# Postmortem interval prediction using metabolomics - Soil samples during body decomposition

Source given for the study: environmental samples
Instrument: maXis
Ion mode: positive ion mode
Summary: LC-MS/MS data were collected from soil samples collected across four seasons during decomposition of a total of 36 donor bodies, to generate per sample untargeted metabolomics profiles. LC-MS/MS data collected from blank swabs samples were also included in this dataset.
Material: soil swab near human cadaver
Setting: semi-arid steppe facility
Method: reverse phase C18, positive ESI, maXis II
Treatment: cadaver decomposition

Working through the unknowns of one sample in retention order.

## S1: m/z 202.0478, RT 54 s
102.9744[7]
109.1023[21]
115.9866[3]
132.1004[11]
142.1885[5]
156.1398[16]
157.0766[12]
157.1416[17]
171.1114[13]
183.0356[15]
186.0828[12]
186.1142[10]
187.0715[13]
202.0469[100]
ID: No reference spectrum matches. No confident formula.

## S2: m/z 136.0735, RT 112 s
91.0559[27] <C7H7+>
92.0570[18]
136.0752[100] <C8H10NO+ (precursor)>
ID: The ion is C8H10NO+. This scan alone may not settle the call.

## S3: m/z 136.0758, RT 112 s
91.0557[80] <C7H7+>
91.2965[5]
92.0525[13]
136.0768[100] <C8H10NO+ (precursor)>
ID: The ion is C8H10NO+. This scan alone may not settle the call.

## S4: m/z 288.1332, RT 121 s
93.0448[7] <C5H5N2+>
105.0673[7] <C3H9N2O2+>
110.0713[19] <C5H8N3+>
111.0755[3]
112.0877[3] <C5H10N3+>
130.0810[4]
156.0755[30] <C6H10N3O2+>
157.0798[9]
159.1016[4]
179.0619[6] <C12H7N2+>
198.1712[4]
220.0446[4]
242.0826[7] <C14H12NO3+>
242.1171[15]
270.1314[8]
272.1407[3]
286.1711[5]
288.1328[100] <C15H18N3O3+ (precursor)>
ID: Tentative composition C15H18N3O3+.

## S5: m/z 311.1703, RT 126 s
97.0277[2] <C5H5O2+>
110.0695[18] <C5H8N3+>
130.0869[2] <C6H12NO2+>
156.0374[4]
156.0771[25] <C6H10N3O2+>
156.1049[7]
157.0891[3]
178.0667[3] <C13H8N+>
224.0645[15] <C9H10N3O4+>
235.0405[2]
237.0307[2]
240.0602[3]
251.0615[3]
265.1664[2] <C13H21N4O2+>
274.1196[3]
282.1275[2]
293.1529[4]
311.1725[100] <C14H23N4O4+ (precursor)>
ID: Tentative composition C14H23N4O4+.
Structure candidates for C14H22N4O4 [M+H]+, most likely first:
0.08 CC(=O)NCCCCCC(=O)NC(Cc1cnc[nH]1)C(=O)O (in silico)
0.03 CC(C)(C)NC(=O)CCC(=O)NC(Cc1cnc[nH]1)C(=O)O (in silico)
0.89 other

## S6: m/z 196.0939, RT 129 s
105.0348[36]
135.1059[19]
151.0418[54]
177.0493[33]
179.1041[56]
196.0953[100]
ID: The ion is C8H15NNaO3+. This ion alone may not settle the call.

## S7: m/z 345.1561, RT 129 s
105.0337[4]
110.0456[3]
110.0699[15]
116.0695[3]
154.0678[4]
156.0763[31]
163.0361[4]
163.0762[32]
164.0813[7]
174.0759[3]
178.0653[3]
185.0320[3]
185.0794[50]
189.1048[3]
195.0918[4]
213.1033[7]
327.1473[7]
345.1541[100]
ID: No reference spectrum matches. Tentative formulas, best first: C17H21N4O4+, score 0.27. Mass differences fit H2O to 327.1473. Small ions: 116.0695 C5H10NO2+.

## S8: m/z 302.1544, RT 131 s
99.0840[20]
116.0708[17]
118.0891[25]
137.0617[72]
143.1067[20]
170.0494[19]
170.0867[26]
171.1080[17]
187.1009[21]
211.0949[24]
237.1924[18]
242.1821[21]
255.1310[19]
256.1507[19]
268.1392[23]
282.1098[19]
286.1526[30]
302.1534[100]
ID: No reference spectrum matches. No confident formula. Mass differences fit CH2O2 to 256.1507. Small ions: 116.0708 C5H10NO2+.

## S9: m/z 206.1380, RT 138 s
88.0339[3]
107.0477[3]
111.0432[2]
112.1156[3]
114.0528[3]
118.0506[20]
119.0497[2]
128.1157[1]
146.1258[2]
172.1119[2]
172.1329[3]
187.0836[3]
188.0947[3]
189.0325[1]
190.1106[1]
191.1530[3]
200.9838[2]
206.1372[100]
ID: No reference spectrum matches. Tentative formulas, best first: C9H20NO4+, score 0.16.

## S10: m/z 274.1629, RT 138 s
99.0360[5]
104.0648[6]
114.0542[10] <C5H8NO2+>
123.0254[6]
123.0744[6]
141.0477[7]
160.0017[5]
160.0596[41] <C6H10NO4+>
165.0551[6]
186.0979[5]
188.0414[6]
209.0750[5]
210.1505[49] <C12H20NO2+>
228.0735[6]
228.1567[33] <C12H22NO3+>
256.1568[6] <C13H22NO4+>
258.1670[7]
274.1651[100] <C13H24NO5+ (precursor)>
ID: Tentative composition C13H24NO5+.

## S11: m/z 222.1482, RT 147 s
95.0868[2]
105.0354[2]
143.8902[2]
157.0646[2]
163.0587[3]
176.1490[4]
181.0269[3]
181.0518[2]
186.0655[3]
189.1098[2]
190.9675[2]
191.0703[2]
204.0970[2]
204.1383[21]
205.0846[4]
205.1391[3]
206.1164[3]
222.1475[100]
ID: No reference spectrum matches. Tentative formulas, best first: C13H20NO2+, score 0.48. Mass differences fit H2O to 204.1383. Small ions: 95.0868 C7H11+.

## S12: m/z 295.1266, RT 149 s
105.0619[15]
106.0506[43] <C3H8NO3+>
110.1049[11]
133.0691[19]
134.0598[10] <C8H8NO+>
145.0610[30] <C5H9N2O3+>
162.0906[21] <C10H12NO+>
167.0441[10] <C7H7N2O3+>
171.0666[11] <C8H11O4+>
190.0433[16]
190.0879[59] <C11H12NO2+>
241.1954[10]
259.0892[15]
269.1076[11]
277.1168[100] <C14H17N2O4+>
278.1183[14]
279.2358[11]
295.1274[34] <C14H19N2O5+ (precursor)>
ID: Tentative composition C14H19N2O5+.
Structure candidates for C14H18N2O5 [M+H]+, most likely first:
0.11 O=C(CCc1ccccc1)NCC(=O)NC(CO)C(=O)O (in silico)
0.89 other

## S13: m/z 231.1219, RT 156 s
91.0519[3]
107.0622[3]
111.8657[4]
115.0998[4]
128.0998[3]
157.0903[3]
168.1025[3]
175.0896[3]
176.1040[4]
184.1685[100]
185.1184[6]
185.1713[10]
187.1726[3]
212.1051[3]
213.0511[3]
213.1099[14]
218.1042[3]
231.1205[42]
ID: Tentative composition C11H19O5+. This scan alone may not settle the call.

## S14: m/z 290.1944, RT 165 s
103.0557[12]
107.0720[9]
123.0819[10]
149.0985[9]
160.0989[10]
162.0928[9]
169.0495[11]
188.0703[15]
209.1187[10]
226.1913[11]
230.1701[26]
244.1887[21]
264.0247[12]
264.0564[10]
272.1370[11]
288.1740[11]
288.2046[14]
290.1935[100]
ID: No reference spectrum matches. No confident formula. Mass differences fit CH2O2 to 244.1887.

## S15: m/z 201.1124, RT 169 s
91.0435[11]
109.0769[7]
109.1052[31]
110.1099[8]
128.1437[6]
142.0352[7]
155.0785[8]
155.1079[23] <C9H15O2+>
156.1060[8]
173.0882[20]
173.1178[100] <C9H17O3+>
174.1107[10]
182.1202[6]
184.0529[6]
184.1263[6]
185.0438[9]
185.1106[10]
201.1154[21]
ID: Tentative composition C10H17O4+.
Structure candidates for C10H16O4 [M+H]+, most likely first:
0.30 Camphoric acid, CC1(C(=O)O)CCC(C(=O)O)C1(C)C
0.70 other
